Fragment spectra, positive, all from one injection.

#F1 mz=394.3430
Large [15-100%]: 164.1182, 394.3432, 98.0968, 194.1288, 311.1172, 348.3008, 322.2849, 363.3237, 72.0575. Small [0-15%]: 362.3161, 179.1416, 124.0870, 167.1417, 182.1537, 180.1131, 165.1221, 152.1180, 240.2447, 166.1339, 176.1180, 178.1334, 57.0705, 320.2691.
Small ions: 164.1182 C9H14N3+, 152.1180 C8H14N3+, 124.0870 C6H10N3+, 98.0968 C6H12N+. tR 371 s.

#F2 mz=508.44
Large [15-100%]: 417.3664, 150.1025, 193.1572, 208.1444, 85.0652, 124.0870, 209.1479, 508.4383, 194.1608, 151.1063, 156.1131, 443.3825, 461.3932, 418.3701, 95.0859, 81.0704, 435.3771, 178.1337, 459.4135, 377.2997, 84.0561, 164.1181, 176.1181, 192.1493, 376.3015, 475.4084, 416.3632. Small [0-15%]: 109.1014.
Small ions: 164.1181 C9H14N3+, 156.1131 C7H14N3O+, 150.1025 C8H12N3+, 124.0870 C6H10N3+, 109.1014 C8H13+, 95.0859 C7H11+, 85.0652 C5H9O+, 81.0704 C6H9+. tR 369 s.

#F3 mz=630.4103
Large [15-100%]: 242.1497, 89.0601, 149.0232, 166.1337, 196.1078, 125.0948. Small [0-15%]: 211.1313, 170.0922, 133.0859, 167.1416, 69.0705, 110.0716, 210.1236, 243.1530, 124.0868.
Small ions: 170.0922 C7H12N3O2+, 166.1337 C9H16N3+, 110.0716 C5H8N3+, 89.0601 C4H9O2+, 69.0705 C5H9+. tR 370 s.

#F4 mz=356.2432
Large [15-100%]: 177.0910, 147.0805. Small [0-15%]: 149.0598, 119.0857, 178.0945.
Small ions: 119.0857 C9H11+. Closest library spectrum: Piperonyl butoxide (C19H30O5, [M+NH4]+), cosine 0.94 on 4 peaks; too weak to name it. tR 368 s.

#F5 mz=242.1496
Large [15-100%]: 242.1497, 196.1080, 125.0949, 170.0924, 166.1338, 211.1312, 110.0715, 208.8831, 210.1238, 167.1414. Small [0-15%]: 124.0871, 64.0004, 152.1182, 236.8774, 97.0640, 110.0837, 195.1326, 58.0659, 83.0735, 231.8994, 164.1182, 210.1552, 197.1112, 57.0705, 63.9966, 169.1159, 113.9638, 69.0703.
Small ions: 170.0924 C7H12N3O2+, 166.1338 C9H16N3+, 164.1182 C9H14N3+, 152.1182 C8H14N3+, 124.0871 C6H10N3+, 110.0715 C5H8N3+, 58.0659 C3H8N+, 57.0705 C4H9+. tR 372 s.

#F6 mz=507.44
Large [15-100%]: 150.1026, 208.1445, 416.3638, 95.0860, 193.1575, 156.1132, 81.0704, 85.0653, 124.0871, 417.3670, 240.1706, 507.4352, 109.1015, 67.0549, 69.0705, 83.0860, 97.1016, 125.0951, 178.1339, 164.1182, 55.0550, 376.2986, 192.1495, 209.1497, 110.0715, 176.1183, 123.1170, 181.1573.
Small ions: 164.1182 C9H14N3+, 156.1132 C7H14N3O+, 150.1026 C8H12N3+, 124.0871 C6H10N3+, 123.1170 C9H15+, 110.0715 C5H8N3+, 109.1015 C8H13+, 97.1016 C7H13+, 95.0860 C7H11+, 85.0653 C5H9O+, 83.0860 C6H11+, 81.0704 C6H9+, 69.0705 C5H9+, 67.0549 C5H7+, 55.0550 C4H7+. tR 371 s.

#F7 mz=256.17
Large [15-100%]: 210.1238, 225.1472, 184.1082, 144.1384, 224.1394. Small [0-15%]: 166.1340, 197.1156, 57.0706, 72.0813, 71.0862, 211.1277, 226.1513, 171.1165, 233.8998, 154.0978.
Small ions: 72.0813 C4H10N+, 71.0862 C5H11+, 57.0706 C4H9+. tR 368 s.

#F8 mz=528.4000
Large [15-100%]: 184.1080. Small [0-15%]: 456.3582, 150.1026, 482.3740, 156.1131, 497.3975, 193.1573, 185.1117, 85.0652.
Small ions: 156.1131 C7H14N3O+, 150.1026 C8H12N3+. tR 371 s.

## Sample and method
Organism or sample type: Euphorbiaceae
MS platform: Q-Exactive Plus
Preparation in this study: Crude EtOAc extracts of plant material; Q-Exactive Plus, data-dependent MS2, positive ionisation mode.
Sample: material: plant crude extract; method: Q-Exactive Plus, ddMS2, positive mode; extract: ethyl acetate; setting: New Caledonia
Dataset: New Caledonian Euphorbiaceae part1
Tags: euphorbiaceae, new-caledonia
